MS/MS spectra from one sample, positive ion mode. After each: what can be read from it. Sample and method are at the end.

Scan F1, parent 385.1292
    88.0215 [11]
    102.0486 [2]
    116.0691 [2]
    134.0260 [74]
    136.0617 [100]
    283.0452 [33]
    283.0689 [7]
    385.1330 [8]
Likely S-adenosylhomocysteine, Nc1ncnc2c1ncn2C1OC(CSCCC(N)C(=O)O)C(O)C1O (C14H20N6O5S, [M+H]+). Likely class: 5'-deoxyribonucleosides. Estimated probability 0.89. Eluted at 6.0 min.
Peak formulas, by exact mass: m/z 283.0452 C10H11N4O4S+; m/z 134.0260 C4H8NO2S+ (piece *SCCC(N)C(=O)O); m/z 88.0215 C3H6NS+
Possible structures for C14H20N6O5S [M+H]+ (probability): 0.89 S-adenosylhomocysteine, Nc1ncnc2c1ncn2C1OC(CSCCC(N)C(=O)O)C(O)C1O; 0.11 none of these

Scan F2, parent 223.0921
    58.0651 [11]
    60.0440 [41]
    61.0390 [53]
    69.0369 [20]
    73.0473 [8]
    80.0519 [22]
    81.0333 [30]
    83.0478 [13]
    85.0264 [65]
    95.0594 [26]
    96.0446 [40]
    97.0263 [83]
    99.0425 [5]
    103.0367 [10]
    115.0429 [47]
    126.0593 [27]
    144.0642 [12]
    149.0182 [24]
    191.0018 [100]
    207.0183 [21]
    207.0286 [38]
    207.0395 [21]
Likely formula C7H14N2O6 ([M+H]+, ion C7H15N2O6+). Likely class: Organooxygen compounds. Estimated probability 0.95. Eluted at 6.0 min.
Peak formulas, by exact mass: m/z 149.0182 C3H5N2O5+ (loss of C4H10O); m/z 144.0642 C6H10NO3+ (loss of CH5NO3); m/z 103.0367 C4H7O3+; m/z 99.0425 C5H7O2+; m/z 97.0263 C5H5O2+; m/z 96.0446 C5H6NO+; m/z 95.0594 C5H7N2+; m/z 85.0264 C4H5O2+; m/z 83.0478 C5H7O+; m/z 81.0333 C5H5O+; m/z 60.0440 C2H6NO+; m/z 58.0651 C3H8N+
Possible structures for C7H14N2O6 [M+H]+ (probability): 0.26 NC(=O)NC1OC(CO)C(O)C(O)C1O; 0.74 none of these

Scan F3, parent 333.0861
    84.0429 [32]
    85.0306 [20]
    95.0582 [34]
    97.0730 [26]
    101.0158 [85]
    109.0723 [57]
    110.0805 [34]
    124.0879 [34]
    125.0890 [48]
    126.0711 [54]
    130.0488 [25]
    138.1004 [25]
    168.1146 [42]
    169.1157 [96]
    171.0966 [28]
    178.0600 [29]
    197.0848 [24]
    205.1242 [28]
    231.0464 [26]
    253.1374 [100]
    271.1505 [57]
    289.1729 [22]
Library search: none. No confident formula. Eluted at 6.1 min.

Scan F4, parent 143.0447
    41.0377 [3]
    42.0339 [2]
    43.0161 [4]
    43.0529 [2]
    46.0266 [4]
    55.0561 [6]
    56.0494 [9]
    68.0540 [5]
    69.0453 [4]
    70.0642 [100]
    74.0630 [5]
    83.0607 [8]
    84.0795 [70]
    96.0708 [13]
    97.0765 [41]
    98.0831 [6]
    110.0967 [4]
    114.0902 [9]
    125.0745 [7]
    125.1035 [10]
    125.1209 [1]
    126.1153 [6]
Ion formula probably C5H7N2O3+. This ion alone may not settle the call. Much of the strong signal is not assigned to this ion. Eluted at 6.1 min.

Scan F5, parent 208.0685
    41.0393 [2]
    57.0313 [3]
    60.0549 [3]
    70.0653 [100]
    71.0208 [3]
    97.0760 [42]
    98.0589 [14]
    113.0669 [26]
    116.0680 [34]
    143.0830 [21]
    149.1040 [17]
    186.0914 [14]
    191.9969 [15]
Likely formula C7H11N3O3 ([M+Na]+, ion C7H11N3NaO3+). Likely class: Carboxylic acids and derivatives. This ion alone may not settle the call. Estimated probability 0.87. Eluted at 6.1 min.
Peak formulas, by exact mass: m/z 97.0760 C5H9N2+; m/z 70.0653 C4H8N+

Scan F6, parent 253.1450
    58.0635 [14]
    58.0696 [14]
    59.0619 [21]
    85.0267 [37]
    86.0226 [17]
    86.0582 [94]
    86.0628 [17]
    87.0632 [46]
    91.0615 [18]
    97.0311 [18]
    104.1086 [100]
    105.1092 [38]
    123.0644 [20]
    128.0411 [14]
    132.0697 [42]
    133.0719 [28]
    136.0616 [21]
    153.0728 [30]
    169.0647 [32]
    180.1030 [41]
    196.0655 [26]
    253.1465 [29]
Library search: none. No confident formula. By mass alone: 59.0619 C2H7N2+, 58.0635 C3H8N+. Eluted at 6.1 min.

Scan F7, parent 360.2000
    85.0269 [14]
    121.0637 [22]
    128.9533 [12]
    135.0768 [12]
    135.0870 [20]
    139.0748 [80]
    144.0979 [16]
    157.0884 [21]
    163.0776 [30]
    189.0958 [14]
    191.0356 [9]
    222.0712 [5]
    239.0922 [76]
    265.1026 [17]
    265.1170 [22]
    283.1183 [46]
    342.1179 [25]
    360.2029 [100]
Likely formula C17H29NO7 ([M+H]+, ion C17H30NO7+). Likely class: Fatty Acyls. Estimated probability 0.85. Eluted at 6.1 min.
Peak formulas, by exact mass: m/z 360.2029 C17H30NO7+ (precursor); m/z 283.1183 C14H19O6+ (loss of C3H11NO); m/z 139.0748 C8H11O2+; m/z 121.0637 C8H9O+; m/z 85.0269 C4H5O2+

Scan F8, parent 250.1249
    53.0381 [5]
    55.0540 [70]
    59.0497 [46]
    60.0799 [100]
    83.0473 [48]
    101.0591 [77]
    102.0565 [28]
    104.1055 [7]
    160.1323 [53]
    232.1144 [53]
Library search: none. Candidate ion formulas, none certain: C10H20NO6+, score 0.73. Top candidate: [M+H]+ of C10H19NO6. If C10H20NO6+: fragments: 232.1144 C10H18NO5+, 160.1323 C8H18NO2+, 104.1055 C5H14NO+, 101.0591 C5H9O2+, 83.0473 C5H7O+, 60.0799 C3H10N+, 59.0497 C3H7O+, 55.0540 C4H7+, 53.0381 C4H5+. Losses from the precursor: H2O to 232.1144. Eluted at 6.1 min.

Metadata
Study design: Metabolites in vinegar were profiled by UPLC-QTOF-MS.
Preparation in this study: UPLC-QTOF-MS of vinegar, positive mode.
Sample metadata: method: positive mode UPLC-QTOF; run type: pooled QC
Title: Analysis of metabolites in vinegar using UPLC-Qtof-MS
Tags: vinegar
